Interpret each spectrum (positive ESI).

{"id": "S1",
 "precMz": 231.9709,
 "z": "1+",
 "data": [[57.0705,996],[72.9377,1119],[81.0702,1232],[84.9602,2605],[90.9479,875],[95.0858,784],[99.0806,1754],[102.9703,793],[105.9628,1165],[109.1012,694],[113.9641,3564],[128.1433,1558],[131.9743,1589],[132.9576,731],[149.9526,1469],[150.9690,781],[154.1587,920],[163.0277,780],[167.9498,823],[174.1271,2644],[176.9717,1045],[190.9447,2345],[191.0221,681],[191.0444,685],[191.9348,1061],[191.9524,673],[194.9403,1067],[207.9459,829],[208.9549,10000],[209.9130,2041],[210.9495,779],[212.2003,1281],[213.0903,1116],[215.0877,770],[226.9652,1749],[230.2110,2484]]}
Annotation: Probably not a sample metabolite as such: iron adduct ion, FeC4H8N4O2S+. Estimated probability 0.88. RT 559 s.

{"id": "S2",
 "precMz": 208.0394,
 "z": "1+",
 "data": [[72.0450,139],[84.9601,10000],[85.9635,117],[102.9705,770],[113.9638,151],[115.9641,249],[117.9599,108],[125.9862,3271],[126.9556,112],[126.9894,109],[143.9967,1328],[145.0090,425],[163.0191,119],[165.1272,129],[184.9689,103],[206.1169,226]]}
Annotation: Probably not a sample metabolite as such: calcium adduct ion, CaC7H10N3O2+. Estimated probability 0.80. RT 560 s.

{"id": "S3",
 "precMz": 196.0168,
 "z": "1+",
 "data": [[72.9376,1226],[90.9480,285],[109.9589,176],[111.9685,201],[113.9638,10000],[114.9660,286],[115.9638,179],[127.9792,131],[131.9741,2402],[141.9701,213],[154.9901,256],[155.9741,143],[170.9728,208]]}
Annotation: Likely inorganic or metal-containing ion. Estimated probability 0.80. RT 559 s.

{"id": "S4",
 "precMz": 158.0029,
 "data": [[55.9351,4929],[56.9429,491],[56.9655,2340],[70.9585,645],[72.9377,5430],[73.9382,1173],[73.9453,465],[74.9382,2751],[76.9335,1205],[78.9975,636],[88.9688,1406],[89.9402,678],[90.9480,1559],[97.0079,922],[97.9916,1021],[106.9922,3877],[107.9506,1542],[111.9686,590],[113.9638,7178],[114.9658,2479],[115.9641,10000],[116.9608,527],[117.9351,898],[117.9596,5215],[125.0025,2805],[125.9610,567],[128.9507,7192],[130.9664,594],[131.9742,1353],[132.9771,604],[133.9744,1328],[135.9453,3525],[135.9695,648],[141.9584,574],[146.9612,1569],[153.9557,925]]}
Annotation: Likely inorganic or metal-containing ion. Estimated probability 0.80. RT 557 s.

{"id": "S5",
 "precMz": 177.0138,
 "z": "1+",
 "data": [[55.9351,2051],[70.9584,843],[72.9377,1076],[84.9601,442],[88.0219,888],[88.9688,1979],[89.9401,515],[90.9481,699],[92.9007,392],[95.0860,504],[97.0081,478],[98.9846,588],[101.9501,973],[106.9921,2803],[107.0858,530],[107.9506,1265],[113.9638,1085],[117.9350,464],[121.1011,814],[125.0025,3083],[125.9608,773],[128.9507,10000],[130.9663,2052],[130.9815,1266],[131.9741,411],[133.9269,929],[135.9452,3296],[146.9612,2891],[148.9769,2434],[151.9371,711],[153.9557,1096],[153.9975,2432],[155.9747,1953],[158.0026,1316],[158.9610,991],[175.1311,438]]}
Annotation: Likely inorganic or metal-containing ion. Estimated probability 0.80. RT 571 s.

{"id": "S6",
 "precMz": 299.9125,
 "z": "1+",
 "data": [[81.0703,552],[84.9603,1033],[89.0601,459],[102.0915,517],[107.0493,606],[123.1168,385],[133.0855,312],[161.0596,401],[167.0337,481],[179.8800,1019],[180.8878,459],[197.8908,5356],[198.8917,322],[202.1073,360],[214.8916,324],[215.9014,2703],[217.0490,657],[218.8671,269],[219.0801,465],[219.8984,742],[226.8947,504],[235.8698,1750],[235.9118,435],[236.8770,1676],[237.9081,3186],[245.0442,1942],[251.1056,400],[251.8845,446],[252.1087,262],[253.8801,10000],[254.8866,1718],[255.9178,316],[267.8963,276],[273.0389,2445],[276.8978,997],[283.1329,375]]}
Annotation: Likely inorganic or metal-containing ion. Estimated probability 0.80. RT 561 s.

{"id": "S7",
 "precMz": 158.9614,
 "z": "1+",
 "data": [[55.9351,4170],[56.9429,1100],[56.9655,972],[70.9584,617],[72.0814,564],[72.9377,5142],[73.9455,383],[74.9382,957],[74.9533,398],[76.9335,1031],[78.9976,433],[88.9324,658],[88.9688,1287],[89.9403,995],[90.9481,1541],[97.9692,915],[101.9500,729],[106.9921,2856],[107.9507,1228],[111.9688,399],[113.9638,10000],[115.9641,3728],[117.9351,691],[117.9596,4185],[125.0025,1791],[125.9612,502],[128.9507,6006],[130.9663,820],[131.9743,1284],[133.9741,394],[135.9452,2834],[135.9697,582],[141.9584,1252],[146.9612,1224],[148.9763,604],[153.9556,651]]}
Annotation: Likely inorganic or metal-containing ion. Estimated probability 0.80. RT 560 s.

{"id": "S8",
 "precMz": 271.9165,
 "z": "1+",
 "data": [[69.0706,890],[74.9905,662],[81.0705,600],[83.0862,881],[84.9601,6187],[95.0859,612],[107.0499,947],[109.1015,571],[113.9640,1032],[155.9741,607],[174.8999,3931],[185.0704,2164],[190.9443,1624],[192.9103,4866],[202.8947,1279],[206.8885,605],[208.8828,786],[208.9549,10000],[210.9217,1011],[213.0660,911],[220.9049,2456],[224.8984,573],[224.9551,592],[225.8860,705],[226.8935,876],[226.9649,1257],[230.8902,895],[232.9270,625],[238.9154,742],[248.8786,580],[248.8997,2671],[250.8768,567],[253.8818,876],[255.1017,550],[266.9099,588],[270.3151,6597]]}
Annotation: Likely inorganic or metal-containing ion. Estimated probability 0.80. RT 565 s.

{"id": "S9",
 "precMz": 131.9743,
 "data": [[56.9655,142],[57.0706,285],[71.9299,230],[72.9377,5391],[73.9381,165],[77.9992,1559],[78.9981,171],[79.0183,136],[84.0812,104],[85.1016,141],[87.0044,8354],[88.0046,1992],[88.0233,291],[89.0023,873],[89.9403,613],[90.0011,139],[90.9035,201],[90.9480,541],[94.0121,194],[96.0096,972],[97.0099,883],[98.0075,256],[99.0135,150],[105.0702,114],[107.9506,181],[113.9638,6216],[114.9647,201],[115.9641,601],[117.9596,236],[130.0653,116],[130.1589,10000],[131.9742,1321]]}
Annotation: Probably not a sample metabolite as such: iron adduct ion, FeC2H6NO2+. Estimated probability 0.97. RT 575 s.

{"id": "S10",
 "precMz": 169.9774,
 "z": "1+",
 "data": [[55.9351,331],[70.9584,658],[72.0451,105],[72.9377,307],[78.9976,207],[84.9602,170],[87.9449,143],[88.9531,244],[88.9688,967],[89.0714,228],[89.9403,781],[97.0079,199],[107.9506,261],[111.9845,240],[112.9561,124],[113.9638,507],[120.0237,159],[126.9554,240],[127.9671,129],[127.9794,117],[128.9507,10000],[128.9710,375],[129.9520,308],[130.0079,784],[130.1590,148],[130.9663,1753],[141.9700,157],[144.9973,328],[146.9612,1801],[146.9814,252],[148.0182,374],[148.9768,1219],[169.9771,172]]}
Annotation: Likely inorganic or metal-containing ion. Estimated probability 0.80. RT 557 s.

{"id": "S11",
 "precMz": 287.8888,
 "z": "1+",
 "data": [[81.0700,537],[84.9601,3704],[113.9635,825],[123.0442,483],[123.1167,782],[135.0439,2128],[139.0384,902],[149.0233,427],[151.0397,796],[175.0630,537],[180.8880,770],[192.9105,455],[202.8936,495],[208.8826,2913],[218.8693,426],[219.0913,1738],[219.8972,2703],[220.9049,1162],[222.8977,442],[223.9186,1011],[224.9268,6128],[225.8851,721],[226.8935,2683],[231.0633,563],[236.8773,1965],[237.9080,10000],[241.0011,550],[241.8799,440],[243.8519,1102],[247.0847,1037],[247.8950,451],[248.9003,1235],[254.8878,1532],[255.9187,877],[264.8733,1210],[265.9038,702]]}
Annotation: Likely inorganic or metal-containing ion. Estimated probability 0.80. RT 565 s.

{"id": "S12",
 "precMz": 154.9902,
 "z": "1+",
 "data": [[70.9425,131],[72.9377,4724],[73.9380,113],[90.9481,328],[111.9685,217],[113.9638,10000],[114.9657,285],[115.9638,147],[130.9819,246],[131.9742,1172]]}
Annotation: Likely inorganic or metal-containing ion. Estimated probability 0.80. RT 564 s.

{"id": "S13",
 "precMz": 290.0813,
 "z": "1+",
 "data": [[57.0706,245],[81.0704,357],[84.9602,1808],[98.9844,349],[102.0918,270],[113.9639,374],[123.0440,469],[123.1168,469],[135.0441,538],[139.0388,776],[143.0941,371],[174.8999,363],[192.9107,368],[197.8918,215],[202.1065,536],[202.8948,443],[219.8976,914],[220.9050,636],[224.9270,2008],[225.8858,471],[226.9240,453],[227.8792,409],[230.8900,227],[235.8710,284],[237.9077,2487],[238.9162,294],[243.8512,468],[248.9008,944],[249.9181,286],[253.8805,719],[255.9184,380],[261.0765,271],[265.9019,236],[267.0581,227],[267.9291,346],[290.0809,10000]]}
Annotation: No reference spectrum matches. No confident formula. Fragments with one fitting formula: 139.0388 C7H7O3+, 123.0440 C7H7O2+, 102.0918 C5H12NO+, 81.0704 C6H9+. RT 565 s.

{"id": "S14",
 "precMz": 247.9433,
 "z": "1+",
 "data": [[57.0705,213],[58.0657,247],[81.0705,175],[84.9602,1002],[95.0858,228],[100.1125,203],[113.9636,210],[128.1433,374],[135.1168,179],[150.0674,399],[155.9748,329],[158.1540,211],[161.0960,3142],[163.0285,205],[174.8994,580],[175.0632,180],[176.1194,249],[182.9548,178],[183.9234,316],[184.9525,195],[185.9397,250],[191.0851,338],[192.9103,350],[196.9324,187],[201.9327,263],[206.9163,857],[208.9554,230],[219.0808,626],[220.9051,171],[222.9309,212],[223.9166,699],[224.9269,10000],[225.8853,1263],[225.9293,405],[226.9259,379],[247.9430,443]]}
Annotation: Likely inorganic or metal-containing ion. Estimated probability 0.80. RT 569 s.

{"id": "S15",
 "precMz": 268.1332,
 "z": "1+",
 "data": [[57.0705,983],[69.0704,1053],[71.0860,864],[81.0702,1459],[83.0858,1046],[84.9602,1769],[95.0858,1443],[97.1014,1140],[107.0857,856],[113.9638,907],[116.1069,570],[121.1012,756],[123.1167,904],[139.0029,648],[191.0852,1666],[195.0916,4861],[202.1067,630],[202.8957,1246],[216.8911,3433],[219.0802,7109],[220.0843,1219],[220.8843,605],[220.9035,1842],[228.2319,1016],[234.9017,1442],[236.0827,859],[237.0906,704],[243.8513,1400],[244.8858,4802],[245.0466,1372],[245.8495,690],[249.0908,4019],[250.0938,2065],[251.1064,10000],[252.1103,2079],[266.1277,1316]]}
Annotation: Composition C17H18NO2+; not identified further. Some main peaks are unassigned, so the spectrum may be mixed. RT 567 s.

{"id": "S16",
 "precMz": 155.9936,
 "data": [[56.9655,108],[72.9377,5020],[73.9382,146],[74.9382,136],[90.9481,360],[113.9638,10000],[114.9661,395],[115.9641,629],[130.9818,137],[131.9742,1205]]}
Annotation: Likely inorganic or metal-containing ion. Estimated probability 0.80. RT 563 s.

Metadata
Source: Nelumbo nucifera
Mass spectrometer: Q Exactive
Study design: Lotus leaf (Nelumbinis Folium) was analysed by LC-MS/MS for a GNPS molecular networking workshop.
Material: leaf
Method: Q Exactive
Study: Workshop molecular network
Tags: Lotus leaf (Nelumbinis Folium), GNPS
